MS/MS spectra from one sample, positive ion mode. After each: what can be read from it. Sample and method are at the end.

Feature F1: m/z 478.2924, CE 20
very strong [above 50% of base peak]: 478.292 [C23H45NO7P+ precursor]. strong [15-50%]: 337.273 [C21H37O3+] / 104.107 [C5H14NO+] / 339.289 [C21H39O3+] / 466.318 / 412.285 [C19H43NO6P+ (loss of C4H2O)] / 460.282 [C23H43NO6P+ (loss of H2O)]. medium [4-15%]: 338.277 / 184.074 [C5H15NO4P+] / 430.295 / 448.306 / 462.299 / 341.304 [C21H41O3+]. weak [below 4%]: 340.293 / 446.290 / 155.010 [C3H8O5P+] / 95.086 [C7H11+] / 461.288 / 464.309.
Interpretation: Best ion formula, uncertain: C23H45NO7P+. Likely class: Glycerophospholipids. It comes off at 5.7 min.

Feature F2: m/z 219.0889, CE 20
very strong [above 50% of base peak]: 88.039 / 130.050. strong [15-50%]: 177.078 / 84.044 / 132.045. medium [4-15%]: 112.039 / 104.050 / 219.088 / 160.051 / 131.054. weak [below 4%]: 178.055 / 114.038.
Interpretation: Precursor loses C2H2O to 177.078. Tentative formulas, best first: C10H11N4O2+ 0.69; C8H16N2O3P+ 0.29. Top candidate: [M+H]+ of C10H10N4O2. Assuming C10H11N4O2+: fragment formulas: 177.078 C8H9N4O+, 160.051 C8H6N3O+, 132.045 C8H6NO+, 112.039 C5H6NO2+, 104.050 C7H6N+, 88.039 C3H6NO2+, 84.044 C4H6NO+. It comes off at 5.8 min.

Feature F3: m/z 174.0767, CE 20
very strong [above 50% of base peak]: 86.060 [C4H8NO+ (loss of C3H4O3)] / 114.055 [C5H8NO2+ (loss of C2H4O2)] / 172.070 / 87.026 / 128.071 [C6H10NO2+ (loss of CH2O2)]. strong [15-50%]: 86.096 [C5H12N+ (loss of C2O4)].
Interpretation: C7H12NO4+; most likely C7H11NO4 as [M+H]+. No structure assigned. It comes off at 5.8 min.
Candidates, with the chance of each: 2-amino-5-hydroxyheptanedioic acid, NC(CCC(O)CC(=O)O)C(=O)O as [M+H-H2O]+ 10%; Oxaceprol, CC(=O)N1CC(O)CC1C(=O)O as [M+H]+ 5%; 5-carboxymethylproline, O=C(O)CC1CCC(C(=O)O)N1 as [M+H]+ 4%; 2-acetamido-5-oxopentanoic acid, CC(=O)NC(CCC=O)C(=O)O as [M+H]+ 4%; none of these 77%

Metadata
Source: Homo sapiens
Acquired on: Bruker Impact II QqTOF
Sample: material: serum; clinical group: decompensated NAFLD-related cirrhosis; method: HILIC; SeQuant ZIC-pHILIC Column; Bruker Impact II QqTOF; chromatography: HILIC; SeQuant ZIC-pHILIC Column
Data set: Cirrhosis-related metabolomics study
